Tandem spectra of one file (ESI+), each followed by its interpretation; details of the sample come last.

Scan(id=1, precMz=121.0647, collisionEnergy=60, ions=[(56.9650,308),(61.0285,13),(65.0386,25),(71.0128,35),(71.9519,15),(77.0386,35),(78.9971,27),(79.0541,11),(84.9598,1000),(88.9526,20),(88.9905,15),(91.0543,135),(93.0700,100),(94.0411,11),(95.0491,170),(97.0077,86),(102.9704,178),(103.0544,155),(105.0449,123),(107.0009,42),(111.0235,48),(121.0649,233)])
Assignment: Best ion formula, uncertain: C8H9O+. This spectrum alone may not be enough to confirm it. Some main peaks are unassigned, so the spectrum may be mixed. The spectrum may be mixed. It comes off at 51 s.

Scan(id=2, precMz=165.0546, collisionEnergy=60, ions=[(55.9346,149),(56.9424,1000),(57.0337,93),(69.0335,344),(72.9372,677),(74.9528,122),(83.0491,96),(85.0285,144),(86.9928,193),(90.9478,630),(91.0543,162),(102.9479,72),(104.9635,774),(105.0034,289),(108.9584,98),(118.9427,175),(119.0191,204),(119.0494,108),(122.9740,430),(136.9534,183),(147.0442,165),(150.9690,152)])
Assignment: Best ion formula, uncertain: C9H9O3+. Some main peaks are unassigned, so the spectrum may be mixed. The spectrum may be mixed. It comes off at 242 s.

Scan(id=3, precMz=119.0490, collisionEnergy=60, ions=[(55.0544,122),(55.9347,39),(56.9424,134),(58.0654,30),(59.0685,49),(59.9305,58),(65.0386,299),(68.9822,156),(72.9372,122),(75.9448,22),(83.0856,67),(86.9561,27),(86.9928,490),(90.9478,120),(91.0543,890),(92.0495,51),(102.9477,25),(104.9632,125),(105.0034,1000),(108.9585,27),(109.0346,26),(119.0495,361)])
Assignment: The ion is C8H7O+. Possibly formed in the source. The spectrum may be mixed. It comes off at 212 s.

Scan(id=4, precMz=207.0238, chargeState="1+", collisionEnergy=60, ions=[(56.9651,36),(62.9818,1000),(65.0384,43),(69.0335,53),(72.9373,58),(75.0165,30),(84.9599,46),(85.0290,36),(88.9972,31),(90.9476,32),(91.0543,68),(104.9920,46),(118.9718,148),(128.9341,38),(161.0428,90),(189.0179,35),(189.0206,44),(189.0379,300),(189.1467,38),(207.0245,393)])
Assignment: Likely inorganic or metal-containing ion. It comes off at 149 s.

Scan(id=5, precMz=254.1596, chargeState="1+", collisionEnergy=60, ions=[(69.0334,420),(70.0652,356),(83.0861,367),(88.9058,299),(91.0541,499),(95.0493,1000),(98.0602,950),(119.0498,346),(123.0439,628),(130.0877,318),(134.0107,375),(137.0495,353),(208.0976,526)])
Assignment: Best ion formula, uncertain: C10H24NO6+. It comes off at 56 s.
Peaks: 123.0439: C7H7O2+; 119.0498: C8H7O+; 98.0602: C5H8NO+; 95.0493: C6H7O+; 91.0541: C7H7+; 83.0861: C6H11+; 70.0652: C4H8N+; 69.0334: C4H5O+

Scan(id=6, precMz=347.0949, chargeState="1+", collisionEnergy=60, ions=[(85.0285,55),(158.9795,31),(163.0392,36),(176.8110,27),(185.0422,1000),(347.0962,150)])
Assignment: Best ion formula, uncertain: C12H20NaO10+. It comes off at 168 s.
Peaks: 347.0962: precursor; 185.0422: C6H10NaO5+; 85.0285: C4H5O2+

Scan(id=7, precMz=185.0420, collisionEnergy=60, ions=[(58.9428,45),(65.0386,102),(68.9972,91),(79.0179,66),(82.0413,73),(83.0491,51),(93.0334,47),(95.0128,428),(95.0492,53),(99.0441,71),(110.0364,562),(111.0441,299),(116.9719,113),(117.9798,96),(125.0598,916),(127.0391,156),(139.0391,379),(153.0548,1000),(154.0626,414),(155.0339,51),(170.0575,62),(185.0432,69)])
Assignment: Best ion formula, uncertain: C6H10NaO5+. Some main peaks are unassigned, so the spectrum may be mixed. The spectrum may be mixed. It comes off at 240 s.

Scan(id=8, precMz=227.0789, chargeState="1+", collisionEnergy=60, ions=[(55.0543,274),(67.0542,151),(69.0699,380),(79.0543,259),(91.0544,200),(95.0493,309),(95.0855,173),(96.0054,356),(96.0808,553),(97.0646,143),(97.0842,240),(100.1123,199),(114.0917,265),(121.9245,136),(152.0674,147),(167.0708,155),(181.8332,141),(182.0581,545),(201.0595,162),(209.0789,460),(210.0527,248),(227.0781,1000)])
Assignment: Likely Tryptophan, NC(Cc1c[nH]c2ccccc12)C(=O)O (C11H12N2O2, [M+Na]+). Class: Indoles and derivatives. This ion alone may not settle the call. It comes off at 190 s.
Peaks: 227.0781: precursor; 210.0527: C11H9NNaO2+ (loss of NH3); 182.0581: C10H9NNaO+ (loss of CH3NO); 167.0708: C10H10NNa+•; 97.0646: C6H9O+; 96.0808: C6H10N+; 96.0054: C2H3NNaO2+; 95.0855: C7H11+; 95.0493: C6H7O+; 91.0544: C7H7+; 79.0543: C6H7+; 69.0699: C5H9+; 67.0542: C5H7+; 55.0543: C4H7+

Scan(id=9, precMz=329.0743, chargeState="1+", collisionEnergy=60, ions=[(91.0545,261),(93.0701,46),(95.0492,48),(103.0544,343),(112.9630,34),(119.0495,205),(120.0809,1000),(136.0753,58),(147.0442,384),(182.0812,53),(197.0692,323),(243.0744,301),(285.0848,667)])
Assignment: Ion C14H14N2NaO6+, likely [M+Na]+ of C14H14N2O6; structure open. This ion alone may not settle the call. It comes off at 244 s.
Peaks: 285.0848: C13H14N2NaO4+ (loss of CO2); 243.0744: C11H12N2NaO3+ (loss of C3H2O3); 197.0692: C10H10N2NaO+; 182.0812: C9H12NO3+; 147.0442: C9H7O2+; 136.0753: C8H10NO+; 120.0809: C8H10N+; 119.0495: C8H7O+; 103.0544: C8H7+; 95.0492: C6H7O+; 93.0701: C7H9+; 91.0545: C7H7+

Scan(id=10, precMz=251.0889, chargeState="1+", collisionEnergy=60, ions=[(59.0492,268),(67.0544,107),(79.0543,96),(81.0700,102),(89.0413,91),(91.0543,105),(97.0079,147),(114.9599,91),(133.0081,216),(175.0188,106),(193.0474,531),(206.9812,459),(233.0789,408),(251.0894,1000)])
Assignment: Mass differences fit H2O to 233.0789. Small ions: 91.0543 C7H7+, 81.0700 C6H9+, 79.0543 C6H7+, 67.0544 C5H7+, 59.0492 C3H7O+. Possible markers: 91.0543 (benzyl or tropylium). It comes off at 224 s.

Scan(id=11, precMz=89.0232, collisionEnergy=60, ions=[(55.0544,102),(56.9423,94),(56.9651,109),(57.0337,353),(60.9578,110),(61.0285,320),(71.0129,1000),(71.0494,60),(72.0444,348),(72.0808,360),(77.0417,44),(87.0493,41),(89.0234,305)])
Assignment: Ion C3H5O3+, likely [M+H]+ of C3H4O3; structure open. It comes off at 55 s.

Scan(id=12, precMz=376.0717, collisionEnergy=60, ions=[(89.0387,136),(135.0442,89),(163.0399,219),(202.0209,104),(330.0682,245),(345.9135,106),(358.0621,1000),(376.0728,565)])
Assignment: The ion is C16H16NaO9+. The selected precursor is its M+1 isotope peak. It comes off at 171 s.

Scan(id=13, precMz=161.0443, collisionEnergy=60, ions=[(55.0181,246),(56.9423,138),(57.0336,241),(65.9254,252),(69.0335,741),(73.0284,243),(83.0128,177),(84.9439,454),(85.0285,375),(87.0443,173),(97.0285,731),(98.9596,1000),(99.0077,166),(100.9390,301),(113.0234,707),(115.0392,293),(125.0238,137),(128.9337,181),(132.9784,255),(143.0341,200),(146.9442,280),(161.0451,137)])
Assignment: The ion is C6H9O5+. It comes off at 68 s.
Peaks: 161.0451: precursor; 143.0341: C6H7O4+ (loss of H2O); 125.0238: C6H5O3+ (loss of 2 H2O); 115.0392: C5H7O3+ (loss of CH2O2); 113.0234: C5H5O3+ (loss of CH4O2); 99.0077: C4H3O3+ (loss of C2H6O2); 97.0285: C5H5O2+ (loss of CH2O2 + H2O); 87.0443: C4H7O2+ (loss of C2H2O3); 85.0285: C4H5O2+ (loss of C2H4O3); 83.0128: C4H3O2+ (loss of C2H6O3); 73.0284: C3H5O2+ (loss of C3H4O3); 69.0335: C4H5O+ (loss of C2H4O4); 57.0336: C3H5O+; 55.0181: C3H3O+
Possible structures for C6H8O5 [M+H]+ (probability): 3-dehydrolevoglucosan, O=C1C(O)C2COC(O2)C1O: 0.14; something else: 0.86

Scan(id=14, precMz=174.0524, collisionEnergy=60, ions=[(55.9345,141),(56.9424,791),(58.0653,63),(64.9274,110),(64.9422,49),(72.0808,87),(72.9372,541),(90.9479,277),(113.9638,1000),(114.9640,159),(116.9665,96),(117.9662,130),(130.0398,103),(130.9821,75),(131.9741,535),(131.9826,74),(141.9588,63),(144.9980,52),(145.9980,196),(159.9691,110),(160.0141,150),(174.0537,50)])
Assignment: Small ions: 130.0398 C7H4N3+. The spectrum may be mixed. It comes off at 129 s.

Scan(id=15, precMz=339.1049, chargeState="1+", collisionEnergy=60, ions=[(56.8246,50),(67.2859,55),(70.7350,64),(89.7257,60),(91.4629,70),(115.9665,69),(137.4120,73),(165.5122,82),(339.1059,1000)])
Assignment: Best ion formula, uncertain: C14H20NaO8+. A better scan would help confirm this. It comes off at 132 s.

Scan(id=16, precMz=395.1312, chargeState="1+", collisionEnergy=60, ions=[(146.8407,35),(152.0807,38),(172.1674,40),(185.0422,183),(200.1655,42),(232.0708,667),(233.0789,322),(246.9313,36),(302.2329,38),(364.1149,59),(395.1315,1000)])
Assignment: [M+Na]+ of C17H24O9; probably Syringin, COc1cc(C=CCO)cc(OC)c1OC1OC(CO)C(O)C(O)C1O or a near isomer. Class: Organooxygen compounds. It comes off at 244 s.
Peaks: 395.1315: precursor; 233.0789: C11H14NaO4+; 232.0708: C11H13NaO4+•; 185.0422: C6H10NaO5+
Possible structures for C17H24O9 [M+Na]+ (probability): Syringin, COc1cc(C=CCO)cc(OC)c1OC1OC(CO)C(O)C(O)C1O: 0.90; something else: 0.10

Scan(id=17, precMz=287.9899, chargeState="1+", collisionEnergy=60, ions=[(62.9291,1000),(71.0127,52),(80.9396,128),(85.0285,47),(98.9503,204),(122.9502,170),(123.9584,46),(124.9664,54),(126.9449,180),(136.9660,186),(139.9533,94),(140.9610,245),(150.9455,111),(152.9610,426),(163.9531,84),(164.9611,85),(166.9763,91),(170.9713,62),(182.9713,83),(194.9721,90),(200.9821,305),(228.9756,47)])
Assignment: Likely inorganic or metal-containing ion. It comes off at 109 s.

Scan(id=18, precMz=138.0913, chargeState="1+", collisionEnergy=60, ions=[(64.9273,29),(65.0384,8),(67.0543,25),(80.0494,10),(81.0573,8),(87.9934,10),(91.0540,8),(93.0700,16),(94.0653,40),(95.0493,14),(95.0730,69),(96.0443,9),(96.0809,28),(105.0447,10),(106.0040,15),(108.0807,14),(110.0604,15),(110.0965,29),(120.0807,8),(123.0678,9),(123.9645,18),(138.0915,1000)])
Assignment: Ion C8H12NO+, likely [M+H]+ of C8H11NO; structure open. It comes off at 117 s.
Peaks: 138.0915: precursor; 123.0678: C7H9NO+•; 120.0807: C8H10N+ (loss of H2O); 110.0965: C7H12N+ (loss of CO); 110.0604: C6H8NO+ (loss of C2H4); 108.0807: C7H10N+ (loss of CH2O); 96.0809: C6H10N+ (loss of C2H2O); 96.0443: C5H6NO+ (loss of C3H6); 95.0493: C6H7O+ (loss of C2H5N); 94.0653: C6H8N+ (loss of C2H4O); 93.0700: C7H9+ (loss of CH3NO); 91.0540: C7H7+ (loss of CH5NO); 80.0494: C5H6N+ (loss of C3H6O); 67.0543: C5H7+ (loss of C3H5NO); 65.0384: C5H5+ (loss of C3H7NO)

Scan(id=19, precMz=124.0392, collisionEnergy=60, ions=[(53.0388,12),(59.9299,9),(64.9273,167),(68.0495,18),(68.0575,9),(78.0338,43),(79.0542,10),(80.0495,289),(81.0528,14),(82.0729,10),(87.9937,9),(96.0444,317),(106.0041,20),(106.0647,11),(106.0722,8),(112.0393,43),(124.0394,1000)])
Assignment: [M+H]+ of C6H5NO2; probably nicotinic acid, O=C(O)c1cccnc1 or a near isomer. Class: Pyridines and derivatives. It comes off at 63 s.
Peaks: 124.0394: precursor; 96.0444: C5H6NO+ (loss of CO); 80.0495: C5H6N+ (loss of CO2); 78.0338: C5H4N+ (loss of CH2O2); 68.0495: C4H6N+ (loss of C2O2)
Possible structures for C6H5NO2 [M+H]+ (probability): nicotinic acid, O=C(O)c1cccnc1: 0.36; Isonicotinic acid, O=C(O)c1ccncc1: 0.07; 1,4-dihydrofuro[3,4-b]pyrrol-6-one, O=C1OCc2cc[nH]c21: 0.03; something else: 0.54

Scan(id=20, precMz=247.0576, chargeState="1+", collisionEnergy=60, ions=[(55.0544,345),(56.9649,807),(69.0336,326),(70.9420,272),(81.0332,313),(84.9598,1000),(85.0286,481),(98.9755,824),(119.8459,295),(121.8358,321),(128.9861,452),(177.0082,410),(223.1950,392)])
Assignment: The ion is C8H16KO6+. This ion alone may not settle the call. Some main peaks are unassigned, so the spectrum may be mixed. It comes off at 64 s.

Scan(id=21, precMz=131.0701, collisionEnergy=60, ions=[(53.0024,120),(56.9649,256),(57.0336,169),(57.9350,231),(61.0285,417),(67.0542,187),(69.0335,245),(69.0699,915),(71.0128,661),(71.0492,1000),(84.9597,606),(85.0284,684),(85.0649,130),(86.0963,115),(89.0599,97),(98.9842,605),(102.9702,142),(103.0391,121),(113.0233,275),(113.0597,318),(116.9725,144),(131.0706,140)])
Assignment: Mass differences fit H2O to 113.0597, C2H6O to 85.0284, C2H4O2 to 71.0492. Small ions: 113.0597 C6H9O2+, 103.0391 C4H7O3+, 89.0599 C4H9O2+, 85.0649 C5H9O+, 85.0284 C4H5O2+, 71.0492 C4H7O+, 71.0128 C3H3O2+, 69.0699 C5H9+, 69.0335 C4H5O+, 67.0542 C5H7+, 61.0285 C2H5O2+, 57.0336 C3H5O+. The spectrum may be mixed. It comes off at 61 s.

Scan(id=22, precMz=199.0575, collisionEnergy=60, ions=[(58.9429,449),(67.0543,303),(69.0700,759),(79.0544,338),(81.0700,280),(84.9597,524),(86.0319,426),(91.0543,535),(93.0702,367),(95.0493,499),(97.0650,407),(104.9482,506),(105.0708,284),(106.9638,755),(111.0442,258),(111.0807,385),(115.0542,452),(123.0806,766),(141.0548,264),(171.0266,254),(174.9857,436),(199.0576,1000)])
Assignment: Mass differences fit C2H4 to 171.0266. Small ions: 115.0542 C9H7+, 97.0650 C6H9O+, 69.0700 C5H9+, 67.0543 C5H7+. It comes off at 242 s.

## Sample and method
Organism or sample type: Cormus domestica
Mass spectrometer: Thermo Q Exactive Orbitrap
Extract: ethanol:water 4:1
Method: positive mode, data-dependent top5 MS2
Material: fruit
Time: T1 (harvest ripening stage 1)
This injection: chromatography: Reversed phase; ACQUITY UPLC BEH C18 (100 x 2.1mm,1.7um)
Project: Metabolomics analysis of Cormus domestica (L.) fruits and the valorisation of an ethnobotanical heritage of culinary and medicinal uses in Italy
